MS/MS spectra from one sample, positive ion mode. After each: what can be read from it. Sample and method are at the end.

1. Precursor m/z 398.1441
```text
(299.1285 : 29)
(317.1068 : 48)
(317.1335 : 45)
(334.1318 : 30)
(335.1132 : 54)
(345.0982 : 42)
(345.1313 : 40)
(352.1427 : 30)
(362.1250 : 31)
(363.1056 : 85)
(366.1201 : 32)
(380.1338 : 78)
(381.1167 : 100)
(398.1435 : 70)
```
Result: Composition C18H24NO9+; not identified further. Elutes at 184 s.

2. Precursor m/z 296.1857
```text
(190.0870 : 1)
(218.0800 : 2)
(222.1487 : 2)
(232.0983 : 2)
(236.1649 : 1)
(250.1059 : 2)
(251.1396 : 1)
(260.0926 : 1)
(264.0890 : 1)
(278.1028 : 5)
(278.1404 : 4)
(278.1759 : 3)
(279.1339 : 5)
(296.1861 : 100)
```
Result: Tentative composition C16H26NO4+. Elutes at 188 s.

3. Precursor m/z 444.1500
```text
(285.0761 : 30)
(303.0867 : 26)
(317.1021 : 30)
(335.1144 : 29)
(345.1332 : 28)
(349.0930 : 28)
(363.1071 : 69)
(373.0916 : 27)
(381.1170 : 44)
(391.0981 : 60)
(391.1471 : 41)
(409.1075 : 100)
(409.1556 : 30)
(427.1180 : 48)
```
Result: Composition C19H26NO11+; not identified further. Elutes at 184 s.
Peaks:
391.1471 = C16H25NO10+•
381.1170 = C18H21O9+ (loss of CH5NO2)
373.0916 = C19H17O8+ (loss of H9NO3)
363.1071 = C18H19O8+ (loss of CH7NO3)
317.1021 = C17H17O6+
303.0867 = C16H15O6+
285.0761 = C16H13O5+

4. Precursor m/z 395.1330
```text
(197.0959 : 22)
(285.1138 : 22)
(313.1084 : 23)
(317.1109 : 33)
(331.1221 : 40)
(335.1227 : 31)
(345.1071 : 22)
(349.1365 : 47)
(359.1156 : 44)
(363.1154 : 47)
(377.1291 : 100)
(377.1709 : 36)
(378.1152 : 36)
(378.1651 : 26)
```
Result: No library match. No confident formula. Elutes at 190 s.

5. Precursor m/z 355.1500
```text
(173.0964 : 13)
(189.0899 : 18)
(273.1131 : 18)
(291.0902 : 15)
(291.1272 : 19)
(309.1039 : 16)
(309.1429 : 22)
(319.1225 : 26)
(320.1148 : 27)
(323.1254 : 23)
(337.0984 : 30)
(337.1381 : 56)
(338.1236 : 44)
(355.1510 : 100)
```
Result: Composition C16H23N2O7+; not identified further. This ion alone may not settle the call. Elutes at 171 s.
Peaks:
355.1510 = C16H23N2O7+ precursor
338.1236 = C16H20NO7+ (loss of NH3)
173.0964 = C12H13O+

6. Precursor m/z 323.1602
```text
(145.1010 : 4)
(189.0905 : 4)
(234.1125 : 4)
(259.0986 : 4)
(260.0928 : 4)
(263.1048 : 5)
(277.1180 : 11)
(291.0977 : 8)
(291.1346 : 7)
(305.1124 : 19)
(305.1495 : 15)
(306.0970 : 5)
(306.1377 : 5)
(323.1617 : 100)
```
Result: Tentative composition C16H23N2O5+. This scan alone may not settle the call. Elutes at 180 s.
Peaks:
323.1617 = C16H23N2O5+ precursor
305.1495 = C16H21N2O4+ (loss of H2O)
291.1346 = C15H19N2O4+ (loss of CH4O)
277.1180 = C14H17N2O4+ (loss of C2H6O)
234.1125 = C13H16NO3+ (loss of C3H7NO2)
189.0905 = C12H13O2+
145.1010 = C11H13+

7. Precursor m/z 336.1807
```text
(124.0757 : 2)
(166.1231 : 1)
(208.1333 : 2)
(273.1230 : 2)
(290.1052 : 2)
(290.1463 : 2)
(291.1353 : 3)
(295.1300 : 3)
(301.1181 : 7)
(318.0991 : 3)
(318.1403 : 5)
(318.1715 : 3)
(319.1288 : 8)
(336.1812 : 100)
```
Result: Tentative composition C18H26NO5+. This scan alone may not settle the call. Elutes at 164 s.

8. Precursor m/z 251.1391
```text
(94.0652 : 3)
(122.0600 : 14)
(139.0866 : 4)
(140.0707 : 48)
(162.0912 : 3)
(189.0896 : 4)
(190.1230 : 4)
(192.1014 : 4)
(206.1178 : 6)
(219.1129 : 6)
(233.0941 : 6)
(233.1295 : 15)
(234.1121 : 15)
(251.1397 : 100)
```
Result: Likely formula C13H18N2O3 ([M+H]+, ion C13H19N2O3+). Elutes at 169 s.
Chance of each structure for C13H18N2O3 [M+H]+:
Cladosin C (major tautomer), CC(C)=C1NC(=O)C(C(=N)C=CCC(C)O)=C1O, p=14%
other, p=86%
Peaks:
251.1397 = C13H19N2O3+ precursor
234.1121 = C13H16NO3+ (loss of NH3)
233.1295 = C13H17N2O2+ (loss of H2O)
219.1129 = C12H15N2O2+ (loss of CH4O)
206.1178 = C12H16NO2+ (loss of CH3NO)
192.1014 = C11H14NO2+ (loss of C2H5NO)
190.1230 = C12H16NO+ (loss of CH3NO2)
162.0912 = C10H12NO+ (loss of C3H7NO2)
140.0707 = C7H10NO2+
139.0866 = C7H11N2O+
122.0600 = C7H8NO+
94.0652 = C6H8N+

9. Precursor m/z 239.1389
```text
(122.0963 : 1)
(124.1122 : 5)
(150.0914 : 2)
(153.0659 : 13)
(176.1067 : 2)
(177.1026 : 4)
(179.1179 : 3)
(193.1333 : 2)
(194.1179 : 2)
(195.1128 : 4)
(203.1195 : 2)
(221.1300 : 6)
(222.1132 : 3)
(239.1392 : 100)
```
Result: Likely formula C12H18N2O3 ([M+H]+, ion C12H19N2O3+). Elutes at 172 s.
Peaks:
239.1392 = C12H19N2O3+ precursor
222.1132 = C12H16NO3+ (loss of NH3)
195.1128 = C10H15N2O2+ (loss of C2H4O)
194.1179 = C11H16NO2+ (loss of CH3NO)
193.1333 = C11H17N2O+ (loss of CH2O2)
179.1179 = C10H15N2O+ (loss of C2H4O2)
177.1026 = C10H13N2O+ (loss of C2H6O2)
176.1067 = C11H14NO+ (loss of CH5NO2)
153.0659 = C7H9N2O2+ (loss of C5H10O)
150.0914 = C9H12NO+ (loss of C3H7NO2)
124.1122 = C8H14N+
122.0963 = C8H12N+

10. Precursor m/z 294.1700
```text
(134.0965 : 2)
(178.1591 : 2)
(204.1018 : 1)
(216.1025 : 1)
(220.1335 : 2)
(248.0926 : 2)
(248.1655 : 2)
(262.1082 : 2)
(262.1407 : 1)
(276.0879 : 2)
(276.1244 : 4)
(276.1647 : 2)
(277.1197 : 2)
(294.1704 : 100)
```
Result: Tentative composition C16H24NO4+. Elutes at 178 s.
Peaks:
294.1704 = C16H24NO4+ precursor
248.1655 = C15H22NO2+ (loss of CH2O2)
220.1335 = C13H18NO2+ (loss of C3H6O2)
216.1025 = C13H14NO2+ (loss of C3H10O2)
204.1018 = C12H14NO2+ (loss of C4H10O2)
178.1591 = C12H20N+
134.0965 = C9H12N+

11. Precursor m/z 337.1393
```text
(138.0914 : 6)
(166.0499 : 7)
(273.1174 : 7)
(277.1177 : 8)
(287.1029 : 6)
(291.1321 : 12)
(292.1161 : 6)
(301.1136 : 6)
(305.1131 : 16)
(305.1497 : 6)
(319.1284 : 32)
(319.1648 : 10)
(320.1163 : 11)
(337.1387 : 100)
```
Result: Tentative composition C16H21N2O6+. Elutes at 187 s.
Peaks:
337.1387 = C16H21N2O6+ precursor
319.1284 = C16H19N2O5+ (loss of H2O)
305.1131 = C15H17N2O5+ (loss of CH4O)
287.1029 = C15H15N2O4+ (loss of CH6O2)
277.1177 = C14H17N2O4+ (loss of C2H4O2)
166.0499 = C8H8NO3+
138.0914 = C8H12NO+

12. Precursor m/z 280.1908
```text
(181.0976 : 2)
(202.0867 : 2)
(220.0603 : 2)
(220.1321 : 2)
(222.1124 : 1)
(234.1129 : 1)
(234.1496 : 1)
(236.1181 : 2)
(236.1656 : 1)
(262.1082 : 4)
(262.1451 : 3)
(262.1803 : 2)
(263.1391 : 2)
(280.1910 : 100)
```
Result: Tentative composition C16H26NO3+. This scan alone may not settle the call. Elutes at 166 s.

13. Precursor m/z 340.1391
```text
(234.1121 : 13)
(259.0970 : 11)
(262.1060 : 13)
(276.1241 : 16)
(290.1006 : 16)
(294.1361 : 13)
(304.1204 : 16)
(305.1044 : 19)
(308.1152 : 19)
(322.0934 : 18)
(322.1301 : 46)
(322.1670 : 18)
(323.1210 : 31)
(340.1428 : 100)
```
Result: Composition C16H22NO7+; not identified further. This ion alone may not settle the call. Elutes at 196 s.

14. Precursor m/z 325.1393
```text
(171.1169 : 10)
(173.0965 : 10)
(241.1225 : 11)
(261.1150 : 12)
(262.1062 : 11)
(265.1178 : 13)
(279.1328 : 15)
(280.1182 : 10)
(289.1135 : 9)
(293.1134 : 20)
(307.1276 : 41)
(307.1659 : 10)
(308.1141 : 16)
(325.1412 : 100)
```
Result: Composition C15H21N2O6+; not identified further. Elutes at 197 s.
Peaks:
325.1412 = C15H21N2O6+ precursor
293.1134 = C14H17N2O5+ (loss of CH4O)
280.1182 = C14H18NO5+ (loss of CH3NO)
265.1178 = C13H17N2O4+ (loss of C2H4O2)
173.0965 = C12H13O+
171.1169 = C13H15+

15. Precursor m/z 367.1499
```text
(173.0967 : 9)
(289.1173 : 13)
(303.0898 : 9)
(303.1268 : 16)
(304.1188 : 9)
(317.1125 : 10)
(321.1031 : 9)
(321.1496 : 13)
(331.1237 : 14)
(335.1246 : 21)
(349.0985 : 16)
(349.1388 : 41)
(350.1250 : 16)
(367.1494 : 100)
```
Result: Tentative composition C17H23N2O7+. This scan alone may not settle the call. Elutes at 177 s.
Peaks:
367.1494 = C17H23N2O7+ precursor
349.1388 = C17H21N2O6+ (loss of H2O)
335.1246 = C16H19N2O6+ (loss of CH4O)
317.1125 = C16H17N2O5+ (loss of CH6O2)
304.1188 = C16H18NO5+ (loss of CH5NO2)
173.0967 = C12H13O+

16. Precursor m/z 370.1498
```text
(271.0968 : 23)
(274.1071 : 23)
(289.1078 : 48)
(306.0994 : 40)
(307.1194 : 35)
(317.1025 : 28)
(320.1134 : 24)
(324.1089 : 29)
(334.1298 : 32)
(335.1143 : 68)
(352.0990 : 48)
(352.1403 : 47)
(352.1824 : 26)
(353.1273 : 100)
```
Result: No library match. No confident formula. Losses from the precursor: H2O to 352.1403, 2 H2O to 334.1298, C2H6O to 324.1089. Elutes at 185 s.

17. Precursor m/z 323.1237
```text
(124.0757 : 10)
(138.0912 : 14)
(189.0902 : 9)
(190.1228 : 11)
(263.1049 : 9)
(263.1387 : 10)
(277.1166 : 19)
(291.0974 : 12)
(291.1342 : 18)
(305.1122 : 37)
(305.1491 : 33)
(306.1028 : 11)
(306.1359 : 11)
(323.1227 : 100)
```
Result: Tentative composition C15H19N2O6+. Elutes at 195 s.
Peaks:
323.1227 = C15H19N2O6+ precursor
291.0974 = C14H15N2O5+ (loss of CH4O)
190.1228 = C12H16NO+
189.0902 = C12H13O2+
138.0912 = C8H12NO+
124.0757 = C7H10NO+

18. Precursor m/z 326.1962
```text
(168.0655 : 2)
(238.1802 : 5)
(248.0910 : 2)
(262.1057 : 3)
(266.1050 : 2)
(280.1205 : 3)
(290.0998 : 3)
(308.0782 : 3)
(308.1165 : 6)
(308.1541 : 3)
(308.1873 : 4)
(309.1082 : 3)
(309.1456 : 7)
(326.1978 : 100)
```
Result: Probably not a sample metabolite as such: calcium adduct ion, CaC11H32N3O5+. Elutes at 166 s.

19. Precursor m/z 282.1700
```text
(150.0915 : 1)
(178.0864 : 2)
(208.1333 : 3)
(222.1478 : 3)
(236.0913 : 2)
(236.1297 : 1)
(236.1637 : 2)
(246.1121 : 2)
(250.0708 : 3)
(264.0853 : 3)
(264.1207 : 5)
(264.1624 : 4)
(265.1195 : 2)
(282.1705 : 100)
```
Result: Likely formula C15H23NO4 ([M+H]+, ion C15H24NO4+). Elutes at 177 s.

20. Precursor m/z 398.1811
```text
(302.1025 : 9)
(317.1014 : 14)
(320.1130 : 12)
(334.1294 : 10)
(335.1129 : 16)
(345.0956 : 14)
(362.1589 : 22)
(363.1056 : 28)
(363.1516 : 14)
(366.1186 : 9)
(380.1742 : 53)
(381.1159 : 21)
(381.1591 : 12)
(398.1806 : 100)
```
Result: Tentative composition C19H28NO8+. Elutes at 197 s.

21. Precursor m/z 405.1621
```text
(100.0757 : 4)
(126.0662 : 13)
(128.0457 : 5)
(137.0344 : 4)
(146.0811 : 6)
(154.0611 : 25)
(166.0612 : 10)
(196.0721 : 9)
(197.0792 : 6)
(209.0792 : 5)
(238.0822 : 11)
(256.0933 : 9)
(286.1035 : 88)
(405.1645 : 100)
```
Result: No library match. No confident formula. Small ions: 154.0611 C6H8N3O2+, 146.0811 C6H12NO3+, 126.0662 C5H8N3O+. Elutes at 182 s.

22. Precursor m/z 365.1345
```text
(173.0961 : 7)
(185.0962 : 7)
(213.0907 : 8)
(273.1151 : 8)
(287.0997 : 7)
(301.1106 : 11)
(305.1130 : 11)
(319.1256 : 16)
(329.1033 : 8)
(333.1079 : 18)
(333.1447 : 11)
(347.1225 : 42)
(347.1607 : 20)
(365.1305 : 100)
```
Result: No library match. No confident formula. Losses from the precursor: CH4O to 333.1079, C2H4O2 to 305.1130. Elutes at 185 s.

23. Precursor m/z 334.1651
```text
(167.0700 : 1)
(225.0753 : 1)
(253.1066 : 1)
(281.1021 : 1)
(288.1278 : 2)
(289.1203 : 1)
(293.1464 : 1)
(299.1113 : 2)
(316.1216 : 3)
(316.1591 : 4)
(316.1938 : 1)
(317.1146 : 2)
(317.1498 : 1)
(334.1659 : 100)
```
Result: Tentative composition C18H24NO5+. This scan alone may not settle the call. Elutes at 181 s.

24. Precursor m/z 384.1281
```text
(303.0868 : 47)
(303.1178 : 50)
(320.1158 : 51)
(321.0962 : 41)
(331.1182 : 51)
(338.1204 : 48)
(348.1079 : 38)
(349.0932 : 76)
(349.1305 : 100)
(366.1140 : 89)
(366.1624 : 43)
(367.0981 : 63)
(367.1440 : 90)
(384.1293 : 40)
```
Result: Tentative composition C17H22NO9+. Elutes at 182 s.

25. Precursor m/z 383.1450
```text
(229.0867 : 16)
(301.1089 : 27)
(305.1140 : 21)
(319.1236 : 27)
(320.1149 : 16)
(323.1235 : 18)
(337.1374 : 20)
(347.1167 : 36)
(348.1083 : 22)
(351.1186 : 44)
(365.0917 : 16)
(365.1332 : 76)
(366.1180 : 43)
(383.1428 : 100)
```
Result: Tentative composition C17H23N2O8+. This scan alone may not settle the call. Elutes at 163 s.
Peaks:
383.1428 = C17H23N2O8+ precursor
366.1180 = C17H20NO8+ (loss of NH3)
365.1332 = C17H21N2O7+ (loss of H2O)
351.1186 = C16H19N2O7+ (loss of CH4O)
348.1083 = C17H18NO7+ (loss of H2O + NH3)
323.1235 = C15H19N2O6+ (loss of C2H4O2)
305.1140 = C15H17N2O5+ (loss of C2H6O3)
229.0867 = C14H13O3+

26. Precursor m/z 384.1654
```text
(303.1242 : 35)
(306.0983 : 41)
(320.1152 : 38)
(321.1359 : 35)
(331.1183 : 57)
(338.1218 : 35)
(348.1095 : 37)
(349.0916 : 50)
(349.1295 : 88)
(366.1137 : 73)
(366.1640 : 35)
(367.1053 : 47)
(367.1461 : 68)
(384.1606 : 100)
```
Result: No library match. No confident formula. Losses from the precursor: H2O + NH3 to 349.1295. Elutes at 187 s.

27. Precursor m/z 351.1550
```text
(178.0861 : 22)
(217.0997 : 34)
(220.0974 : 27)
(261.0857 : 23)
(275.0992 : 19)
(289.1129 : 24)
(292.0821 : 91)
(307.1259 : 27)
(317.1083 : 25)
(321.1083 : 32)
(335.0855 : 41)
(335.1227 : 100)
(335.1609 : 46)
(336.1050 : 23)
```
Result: Tentative composition C17H23N2O6+. This scan alone may not settle the call. Elutes at 177 s.

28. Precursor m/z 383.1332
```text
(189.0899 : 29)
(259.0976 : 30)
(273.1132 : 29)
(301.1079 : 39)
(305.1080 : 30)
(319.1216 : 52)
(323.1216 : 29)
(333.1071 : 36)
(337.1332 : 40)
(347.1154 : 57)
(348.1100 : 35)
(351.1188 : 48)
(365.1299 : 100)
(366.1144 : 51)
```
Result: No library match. No confident formula. Elutes at 197 s.

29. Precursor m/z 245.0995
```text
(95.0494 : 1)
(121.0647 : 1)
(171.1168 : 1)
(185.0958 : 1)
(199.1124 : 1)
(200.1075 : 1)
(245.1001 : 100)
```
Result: Composition C9H18NaO6+; not identified further. This ion alone may not settle the call. Elutes at 169 s.

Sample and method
Source given for the study: environmental samples
Mass spectrometer: Q Exactive
Run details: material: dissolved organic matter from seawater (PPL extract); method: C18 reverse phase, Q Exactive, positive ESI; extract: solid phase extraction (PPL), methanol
Data set: Lab ETNP 2017 and 2018
